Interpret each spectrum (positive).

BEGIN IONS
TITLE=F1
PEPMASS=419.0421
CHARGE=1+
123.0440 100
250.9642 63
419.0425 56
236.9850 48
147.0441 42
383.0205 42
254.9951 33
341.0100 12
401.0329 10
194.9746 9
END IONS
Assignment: Losses from the precursor: H2O to 401.0329, 2 H2O to 383.0205. By mass alone: 123.0440 C7H7O2+. Elutes at 1.6 min.

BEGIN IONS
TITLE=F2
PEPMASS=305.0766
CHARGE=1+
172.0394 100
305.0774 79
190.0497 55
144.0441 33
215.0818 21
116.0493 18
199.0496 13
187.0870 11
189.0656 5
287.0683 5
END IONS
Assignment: Tentatively 2-(2-oxo-1,2-dihydroquinoline-4-carboxamido)succinic acid, O=C(O)CC(NC(=O)c1cc(O)nc2ccccc12)C(=O)O or a related isomer (C14H12N2O6, [M+H]+). Class: Carboxylic acids and derivatives. Elutes at 1.3 min.
Chance of each structure for C14H12N2O6 [M+H]+: 2-(2-oxo-1,2-dihydroquinoline-4-carboxamido)succinic acid, O=C(O)CC(NC(=O)c1cc(O)nc2ccccc12)C(=O)O, p=0.15; other, p=0.85
Annotated peaks: 116.0493 C8H6N+ loss of C6H7NO6; 144.0441 C9H6NO+ loss of C5H7NO5; 172.0394 C10H6NO2+ loss of C4H7NO4; 187.0870 C11H11N2O+ loss of C3H2O5; 189.0656 C10H9N2O2+ loss of C4H4O4; 190.0497 C10H8NO3+ loss of C4H5NO3; 199.0496 C11H7N2O2+ loss of C3H6O4; 215.0818 C12H11N2O2+ loss of C2H2O4; 305.0774 C14H13N2O6+ precursor

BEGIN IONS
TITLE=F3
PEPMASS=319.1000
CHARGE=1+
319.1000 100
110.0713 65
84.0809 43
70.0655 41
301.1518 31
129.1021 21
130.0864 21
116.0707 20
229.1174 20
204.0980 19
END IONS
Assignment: By mass alone: 130.0864 C6H12NO2+, 116.0707 C5H10NO2+, 110.0713 C5H8N3+, 84.0809 C5H10N+, 70.0655 C4H8N+. Possible markers: 110.0713 (histidine immonium), 84.0809 (lysine or pipecolate immonium), 70.0655 (proline immonium). Elutes at 0.3 min.

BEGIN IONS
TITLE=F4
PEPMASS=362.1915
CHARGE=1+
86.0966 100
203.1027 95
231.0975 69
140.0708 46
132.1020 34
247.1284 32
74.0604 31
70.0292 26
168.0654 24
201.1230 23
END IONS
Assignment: Tentatively Thr-Glu-Ile, CCC(C)C(NC(=O)C(CCC(=O)O)NC(=O)C(N)C(C)O)C(=O)O or a related isomer (C15H27N3O7, [M+H]+). Elutes at 1.1 min.
Chance of each structure for C15H27N3O7 [M+H]+: Thr-Glu-Leu, CC(C)CC(NC(=O)C(CCC(=O)O)NC(=O)C(N)C(C)O)C(=O)O, p=0.25; Thr-Glu-Ile, CCC(C)C(NC(=O)C(CCC(=O)O)NC(=O)C(N)C(C)O)C(=O)O, p=0.09; other, p=0.66
Annotated peaks: 70.0292 C3H4NO+; 74.0604 C3H8NO+; 86.0966 C5H12N+; 132.1020 C6H14NO2+; 140.0708 C7H10NO2+; 168.0654 C8H10NO3+ loss of C7H18N2O4; 201.1230 C9H17N2O3+ loss of C6H11NO4; 203.1027 C8H15N2O4+ loss of C7H13NO3; 231.0975 C9H15N2O5+ loss of C6H13NO2; 247.1284 C10H19N2O5+ loss of C5H9NO2

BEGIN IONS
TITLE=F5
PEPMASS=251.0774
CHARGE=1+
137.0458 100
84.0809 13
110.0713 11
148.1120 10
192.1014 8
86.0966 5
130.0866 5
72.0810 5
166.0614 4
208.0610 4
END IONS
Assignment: Composition C10H11N4O4+; not identified further. Elutes at 0.5 min.
Chance of each structure: Inosine, O=c1nc[nH]c2c1ncn2C1OC(CO)C(O)C1O as [M+H-H2O]+, p=0.30; O=c1[nH]cnc2c1ncn2C1OC(CO)=CC1O as [M+H]+, p=0.11; O=c1[nH]cnc2c1ncn2C1C=C(O)C(CO)O1 as [M+H]+ (in silico), p=0.03; other, p=0.56
Annotated peaks: 110.0713 C5H8N3+ loss of C5H3NO4; 137.0458 C5H5N4O+ loss of C5H6O3; 166.0614 C7H8N3O2+ loss of C3H3NO2

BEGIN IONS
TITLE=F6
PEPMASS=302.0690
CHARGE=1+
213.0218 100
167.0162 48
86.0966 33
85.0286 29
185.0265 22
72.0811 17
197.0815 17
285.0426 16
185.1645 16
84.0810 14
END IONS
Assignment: Composition C12H16NO6S+; not identified further. A better scan would help confirm this. Elutes at 0.8 min.
Chance of each structure for C12H15NO6S [M+H]+: NC(CSc1cc(CCC(=O)O)cc(O)c1O)C(=O)O (in silico), p=0.11; other, p=0.89
Annotated peaks: 72.0811 C4H10N+; 84.0810 C5H10N+; 85.0286 C4H5O2+; 86.0966 C5H12N+; 167.0162 C8H7O2S+ loss of C4H9NO4; 185.0265 C8H9O3S+ loss of C4H7NO3; 197.0815 C10H13O4+ loss of C2H3NO2S; 213.0218 C9H9O4S+ loss of C3H7NO2; 285.0426 C12H13O6S+ loss of NH3

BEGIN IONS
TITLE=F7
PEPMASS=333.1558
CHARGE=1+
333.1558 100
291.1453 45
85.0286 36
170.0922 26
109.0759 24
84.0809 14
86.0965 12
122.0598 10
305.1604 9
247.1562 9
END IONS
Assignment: Losses from the precursor: CO to 305.1604, C2H2O to 291.1453, C3H2O3 to 247.1562. Tentative formulas, best first: C16H21N4O4+ (score 0.75, explains 83%). If right, neutral C16H20N4O4, [M+H]+. If C16H21N4O4+: main product ions: 305.1604 C15H21N4O3+, 291.1453 C14H19N4O3+, 247.1562 C13H19N4O+, 170.0922 C7H12N3O2+, 122.0598 C7H8NO+, 109.0759 C6H9N2+, 86.0965 C5H12N+, 85.0286 C4H5O2+, 84.0809 C5H10N+. Elutes at 1.4 min.

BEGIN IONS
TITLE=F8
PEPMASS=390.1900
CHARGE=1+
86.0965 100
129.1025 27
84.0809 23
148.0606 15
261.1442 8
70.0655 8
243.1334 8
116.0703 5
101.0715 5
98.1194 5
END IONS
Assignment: By mass alone: 129.1025 C6H13N2O+, 116.0703 C5H10NO2+, 101.0715 C4H9N2O+, 86.0965 C5H12N+, 84.0809 C5H10N+, 70.0655 C4H8N+. Possible markers: 86.0965 (leucine or isoleucine immonium), 84.0809 (lysine or pipecolate immonium). Elutes at 0.8 min.

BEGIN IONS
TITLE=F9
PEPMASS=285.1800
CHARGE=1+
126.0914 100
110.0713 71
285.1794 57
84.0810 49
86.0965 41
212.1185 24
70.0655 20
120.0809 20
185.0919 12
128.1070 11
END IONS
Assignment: C14H25N2O4+; most likely C14H24N2O4 as [M+H]+. No structure assigned. Elutes at 0.8 min.
Chance of each structure for C14H24N2O4 [M+H]+: CCC(C)C(NC(=O)C1CCCN(C(C)=O)C1)C(=O)O, p=0.14; other, p=0.86
Annotated peaks: 70.0655 C4H8N+; 84.0810 C5H10N+; 86.0965 C5H12N+ loss of C9H13NO4; 120.0809 C8H10N+ loss of C6H15NO4; 126.0914 C7H12NO+ loss of C7H13NO3; 128.1070 C7H14NO+ loss of C7H11NO3; 185.0919 C8H13N2O3+ loss of C6H12O; 285.1794 C14H25N2O4+ precursor

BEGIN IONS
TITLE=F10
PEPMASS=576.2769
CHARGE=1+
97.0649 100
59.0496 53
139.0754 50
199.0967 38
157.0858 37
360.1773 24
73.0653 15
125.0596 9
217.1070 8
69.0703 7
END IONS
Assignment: By mass alone: 97.0649 C6H9O+, 73.0653 C4H9O+, 69.0703 C5H9+, 59.0496 C3H7O+. Tentative formulas, best first: C25H42N3O12+ (score 0.12, explains 92%). Elutes at 1.0 min.

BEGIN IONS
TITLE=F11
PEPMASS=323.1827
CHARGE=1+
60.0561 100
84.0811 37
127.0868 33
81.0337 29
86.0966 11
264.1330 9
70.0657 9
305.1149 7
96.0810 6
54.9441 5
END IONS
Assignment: By mass alone: 127.0868 C6H11N2O+, 96.0810 C6H10N+, 86.0966 C5H12N+, 84.0811 C5H10N+, 81.0337 C5H5O+, 70.0657 C4H8N+. Possible markers: 84.0811 (lysine or pipecolate immonium). Tentative formulas, best first: C14H23N6O3+ (score 0.16, explains 89%). Elutes at 1.0 min.

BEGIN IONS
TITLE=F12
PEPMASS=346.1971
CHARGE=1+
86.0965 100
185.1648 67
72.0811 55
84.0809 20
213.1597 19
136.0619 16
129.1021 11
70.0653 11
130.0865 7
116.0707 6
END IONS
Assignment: C15H28N3O6+; most likely C15H27N3O6 as [M+H]+. No structure assigned. A better scan would help confirm this. Elutes at 0.5 min.
Chance of each structure for C15H27N3O6 [M+H]+: Val-Leu-Asp, CC(C)CC(NC(=O)C(N)C(C)C)C(=O)NC(CC(=O)O)C(=O)O, p=0.06; Val-Ile-Asp, CCC(C)C(NC(=O)C(N)C(C)C)C(=O)NC(CC(=O)O)C(=O)O, p=0.04; other, p=0.90
Annotated peaks: 70.0653 C4H8N+; 72.0811 C4H10N+; 84.0809 C5H10N+; 86.0965 C5H12N+; 116.0707 C5H10NO2+; 129.1021 C6H13N2O+; 130.0865 C6H12NO2+; 185.1648 C10H21N2O+ loss of C5H7NO5; 213.1597 C11H21N2O2+ loss of C4H7NO4

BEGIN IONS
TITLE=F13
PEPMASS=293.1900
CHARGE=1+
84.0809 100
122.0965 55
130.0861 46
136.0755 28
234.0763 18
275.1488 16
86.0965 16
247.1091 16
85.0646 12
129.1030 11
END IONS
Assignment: By mass alone: 129.1030 C6H13N2O+, 86.0965 C5H12N+, 84.0809 C5H10N+. Possible markers: 86.0965 (leucine or isoleucine immonium), 84.0809 (lysine or pipecolate immonium). Elutes at 0.7 min.

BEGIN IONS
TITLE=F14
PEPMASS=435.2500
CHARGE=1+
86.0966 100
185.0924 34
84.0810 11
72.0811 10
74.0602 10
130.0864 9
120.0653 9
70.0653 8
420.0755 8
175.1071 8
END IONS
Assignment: By mass alone: 130.0864 C6H12NO2+, 120.0653 C4H10NO3+, 86.0966 C5H12N+, 84.0810 C5H10N+, 74.0602 C3H8NO+, 72.0811 C4H10N+, 70.0653 C4H8N+. Possible markers: 86.0966 (leucine or isoleucine immonium). Elutes at 0.7 min.

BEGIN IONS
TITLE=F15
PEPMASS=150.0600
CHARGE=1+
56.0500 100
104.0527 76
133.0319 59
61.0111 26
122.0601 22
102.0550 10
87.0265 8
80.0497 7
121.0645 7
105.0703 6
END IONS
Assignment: By mass alone: 102.0550 C4H8NO2+, 56.0500 C3H6N+. Elutes at 1.0 min.

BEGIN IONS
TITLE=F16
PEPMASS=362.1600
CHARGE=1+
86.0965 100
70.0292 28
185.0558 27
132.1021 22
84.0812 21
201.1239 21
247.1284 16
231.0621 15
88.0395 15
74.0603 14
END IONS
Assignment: By mass alone: 132.1021 C6H14NO2+, 88.0395 C3H6NO2+, 86.0965 C5H12N+, 84.0812 C5H10N+, 74.0603 C3H8NO+, 70.0292 C3H4NO+. Possible markers: 86.0965 (leucine or isoleucine immonium), 84.0812 (lysine or pipecolate immonium). Elutes at 0.9 min.

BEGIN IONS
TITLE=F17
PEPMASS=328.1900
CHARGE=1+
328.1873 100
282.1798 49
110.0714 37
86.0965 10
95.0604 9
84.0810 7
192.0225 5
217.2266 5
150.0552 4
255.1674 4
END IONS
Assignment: By mass alone: 110.0714 C5H8N3+, 95.0604 C5H7N2+, 86.0965 C5H12N+, 84.0810 C5H10N+. Possible markers: 110.0714 (histidine immonium), 86.0965 (leucine or isoleucine immonium). Elutes at 1.2 min.

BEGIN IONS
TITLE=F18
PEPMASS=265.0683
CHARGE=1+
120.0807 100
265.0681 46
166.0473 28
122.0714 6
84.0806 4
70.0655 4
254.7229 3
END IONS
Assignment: By mass alone: 122.0714 C6H8N3+. Elutes at 1.4 min.

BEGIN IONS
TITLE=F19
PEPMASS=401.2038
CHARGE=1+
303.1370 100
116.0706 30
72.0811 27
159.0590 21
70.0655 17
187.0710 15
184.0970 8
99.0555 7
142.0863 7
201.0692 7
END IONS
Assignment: By mass alone: 142.0863 C7H12NO2+, 116.0706 C5H10NO2+, 99.0555 C4H7N2O+, 72.0811 C4H10N+, 70.0655 C4H8N+. Possible markers: 70.0655 (proline immonium). Tentative formulas, best first: C20H30N2NaO5+ (score 0.16, explains 89%). Elutes at 1.2 min.

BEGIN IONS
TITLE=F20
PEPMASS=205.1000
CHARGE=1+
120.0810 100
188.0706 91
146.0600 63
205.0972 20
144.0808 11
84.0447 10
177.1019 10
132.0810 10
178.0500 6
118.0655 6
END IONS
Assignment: By mass alone: 84.0447 C4H6NO+. Elutes at 0.8 min.

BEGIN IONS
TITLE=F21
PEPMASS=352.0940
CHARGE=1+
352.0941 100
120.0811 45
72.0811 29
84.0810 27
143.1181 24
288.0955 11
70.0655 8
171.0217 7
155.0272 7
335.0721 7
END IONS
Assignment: By mass alone: 143.1181 C7H15N2O+, 120.0811 C8H10N+, 84.0810 C5H10N+, 72.0811 C4H10N+, 70.0655 C4H8N+. Possible markers: 120.0811 (phenylalanine immonium), 84.0810 (lysine or pipecolate immonium), 70.0655 (proline immonium). Elutes at 1.2 min.

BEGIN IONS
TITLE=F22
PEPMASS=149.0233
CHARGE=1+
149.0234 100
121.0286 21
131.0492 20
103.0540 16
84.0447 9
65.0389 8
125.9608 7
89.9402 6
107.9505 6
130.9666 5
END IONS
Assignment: Best ion formula, uncertain: C8H5O3+. Elutes at 1.5 min.

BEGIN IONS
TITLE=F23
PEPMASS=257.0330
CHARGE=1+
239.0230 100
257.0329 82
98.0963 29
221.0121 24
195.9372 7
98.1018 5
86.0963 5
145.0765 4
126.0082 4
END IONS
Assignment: Losses from the precursor: H2O to 239.0230, 2 H2O to 221.0121. Tentative formulas, best first: C10H10ClN2O4+ (score 0.10, explains 61%). Elutes at 1.6 min.

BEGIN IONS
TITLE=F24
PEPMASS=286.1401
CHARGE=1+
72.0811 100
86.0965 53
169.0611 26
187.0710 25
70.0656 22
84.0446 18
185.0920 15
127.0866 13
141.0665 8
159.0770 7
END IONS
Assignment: Best ion formula, uncertain: C15H21NNaO3+. Another ion of the same compound would help confirm this. Elutes at 0.9 min.
Annotated peaks: 70.0656 C4H8N+; 72.0811 C4H10N+; 84.0446 C4H6NO+; 86.0965 C5H12N+

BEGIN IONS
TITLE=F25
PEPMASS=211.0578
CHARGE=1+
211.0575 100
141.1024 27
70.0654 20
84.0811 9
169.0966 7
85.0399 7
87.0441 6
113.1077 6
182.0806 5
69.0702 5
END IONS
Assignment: By mass alone: 87.0441 C4H7O2+, 85.0399 C3H5N2O+, 69.0702 C5H9+. Elutes at 1.0 min.

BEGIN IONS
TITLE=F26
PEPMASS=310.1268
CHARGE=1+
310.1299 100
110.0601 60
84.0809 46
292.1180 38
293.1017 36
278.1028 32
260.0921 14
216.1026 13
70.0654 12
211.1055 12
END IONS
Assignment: Losses from the precursor: NH3 to 293.1017. Tentative formulas, best first: C15H20NO6+ (score 0.83, explains 94%). If C15H20NO6+: main product ions: 293.1017 C15H17O6+, 292.1180 C15H18NO5+, 278.1028 C14H16NO5+, 260.0921 C14H14NO4+, 216.1026 C13H14NO2+. Elutes at 1.1 min.

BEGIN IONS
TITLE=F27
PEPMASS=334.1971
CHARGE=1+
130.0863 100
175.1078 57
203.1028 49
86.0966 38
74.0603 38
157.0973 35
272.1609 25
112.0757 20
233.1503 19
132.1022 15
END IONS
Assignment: Tentatively Thr-Thr-Leu, CC(C)CC(NC(=O)C(NC(=O)C(N)C(C)O)C(C)O)C(=O)O or a related isomer (C14H27N3O6, [M+H]+). Elutes at 1.0 min.
Chance of each structure for C14H27N3O6 [M+H]+: Thr-Thr-Leu, CC(C)CC(NC(=O)C(NC(=O)C(N)C(C)O)C(C)O)C(=O)O, p=0.15; Thr-Thr-Ile, CCC(C)C(NC(=O)C(NC(=O)C(N)C(C)O)C(C)O)C(=O)O, p=0.11; other, p=0.74
Annotated peaks: 74.0603 C3H8NO+; 86.0966 C5H12N+; 112.0757 C6H10NO+; 130.0863 C6H12NO2+; 132.1022 C6H14NO2+; 157.0973 C7H13N2O2+ loss of C7H15NO4; 175.1078 C7H15N2O3+ loss of C7H13NO3; 203.1028 C8H15N2O4+ loss of C6H13NO2; 233.1503 C10H21N2O4+ loss of C4H7NO2; 272.1609 C12H22N3O4+ loss of C2H6O2

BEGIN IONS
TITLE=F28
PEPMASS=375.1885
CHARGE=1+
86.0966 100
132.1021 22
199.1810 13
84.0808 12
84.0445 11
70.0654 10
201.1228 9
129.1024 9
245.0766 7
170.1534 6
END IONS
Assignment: By mass alone: 132.1021 C6H14NO2+, 129.1024 C6H13N2O+, 86.0966 C5H12N+, 84.0808 C5H10N+, 84.0445 C4H6NO+, 70.0654 C4H8N+. Possible markers: 86.0966 (leucine or isoleucine immonium). Elutes at 1.2 min.

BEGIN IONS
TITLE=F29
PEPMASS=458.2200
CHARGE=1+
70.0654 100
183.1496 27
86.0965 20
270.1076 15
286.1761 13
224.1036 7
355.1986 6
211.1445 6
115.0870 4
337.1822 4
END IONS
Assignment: By mass alone: 86.0965 C5H12N+, 70.0654 C4H8N+. Possible markers: 86.0965 (leucine or isoleucine immonium), 70.0654 (proline immonium). Elutes at 1.1 min.

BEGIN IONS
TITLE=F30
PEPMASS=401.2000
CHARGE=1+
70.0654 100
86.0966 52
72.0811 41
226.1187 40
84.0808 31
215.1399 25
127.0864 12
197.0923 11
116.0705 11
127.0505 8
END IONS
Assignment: C17H29N4O7+; most likely C17H28N4O7 as [M+H]+. No structure assigned. Elutes at 0.7 min.
Annotated peaks: 70.0654 C4H8N+; 72.0811 C4H10N+; 84.0808 C5H10N+; 86.0966 C5H12N+; 116.0705 C5H10NO2+; 127.0505 C5H7N2O2+; 127.0864 C6H11N2O+; 197.0923 C9H13N2O3+; 215.1399 C10H19N2O3+ loss of C7H10N2O4; 226.1187 C10H16N3O3+ loss of C7H13NO4

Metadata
Species: Mus musculus
Acquired on: Q Exactive
Treatment: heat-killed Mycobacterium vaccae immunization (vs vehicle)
Time: day 48
Material: feces
Latitude and longitude as deposited: 40.10 N, 107.25 W
Setting: normal light:dark cycle
Strain: C57BL/6N
Method: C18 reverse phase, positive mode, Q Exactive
Social defeat: SHC
Data set: ONR Primary - Stool
Keywords: GNPS, stool, sleep, metabolomics
